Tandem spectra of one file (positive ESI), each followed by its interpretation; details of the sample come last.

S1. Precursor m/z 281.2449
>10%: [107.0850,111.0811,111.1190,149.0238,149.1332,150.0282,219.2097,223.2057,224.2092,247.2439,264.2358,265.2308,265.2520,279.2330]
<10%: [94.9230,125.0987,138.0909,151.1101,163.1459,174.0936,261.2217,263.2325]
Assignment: Tentative composition C18H33O2+. A better scan would help confirm this. Retention 8.4 min.

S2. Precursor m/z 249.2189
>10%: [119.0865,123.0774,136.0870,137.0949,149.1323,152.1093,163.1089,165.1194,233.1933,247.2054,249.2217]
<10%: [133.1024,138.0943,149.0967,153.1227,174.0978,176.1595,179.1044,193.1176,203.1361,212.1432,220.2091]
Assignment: Tentative composition C17H29O+. A better scan would help confirm this. Retention 8.9 min.

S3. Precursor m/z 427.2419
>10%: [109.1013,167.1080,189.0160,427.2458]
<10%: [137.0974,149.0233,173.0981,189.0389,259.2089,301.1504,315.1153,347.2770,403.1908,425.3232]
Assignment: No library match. No formula scored well. Neutral losses: HPO3 to 347.2770. Low-mass fragments fit 137.0974 C9H13O+, 109.1013 C8H13+. Retention 9.0 min.

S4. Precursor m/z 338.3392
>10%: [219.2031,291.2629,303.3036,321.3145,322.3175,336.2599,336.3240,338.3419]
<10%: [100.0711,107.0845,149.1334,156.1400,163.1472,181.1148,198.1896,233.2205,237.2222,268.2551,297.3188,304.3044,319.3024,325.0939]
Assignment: Composition C22H44NO+; not identified further. A better scan would help confirm this. Retention 9.1 min.

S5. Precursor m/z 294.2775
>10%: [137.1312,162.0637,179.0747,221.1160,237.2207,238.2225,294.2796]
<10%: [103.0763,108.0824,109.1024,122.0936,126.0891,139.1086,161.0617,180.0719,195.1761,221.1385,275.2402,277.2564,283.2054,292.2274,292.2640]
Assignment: Tentative composition C19H36NO+. A better scan would help confirm this. Retention 9.1 min.

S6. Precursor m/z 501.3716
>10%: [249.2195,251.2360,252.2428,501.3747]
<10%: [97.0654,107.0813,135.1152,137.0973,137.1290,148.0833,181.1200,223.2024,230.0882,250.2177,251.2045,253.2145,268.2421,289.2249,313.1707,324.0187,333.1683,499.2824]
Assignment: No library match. No formula scored well. Low-mass fragments fit 137.0973 C9H13O+, 107.0813 C3H11N2O2+. Retention 9.2 min.

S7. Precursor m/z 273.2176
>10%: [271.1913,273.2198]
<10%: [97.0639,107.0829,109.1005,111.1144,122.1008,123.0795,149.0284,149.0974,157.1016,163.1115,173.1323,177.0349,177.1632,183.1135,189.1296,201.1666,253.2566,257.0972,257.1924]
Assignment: Tentative composition C17H30NaO+. Another ion of the same compound would help confirm this. Retention 9.3 min.

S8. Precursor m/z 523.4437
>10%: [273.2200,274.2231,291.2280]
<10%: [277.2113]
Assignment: Tentative composition C34H60NaO2+. Estimated probability 0.68. Retention 9.3 min.
Peaks: 291.2280 = C17H32NaO2+

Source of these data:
Species: Tunicata
Mass spectrometer: Bruker Maxis qTOF
Preparation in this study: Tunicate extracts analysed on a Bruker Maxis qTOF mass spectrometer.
Sample: material: tunicate extract; setting: South Africa marine collection; method: Bruker Maxis qTOF
Project: South African Tunicate Collection
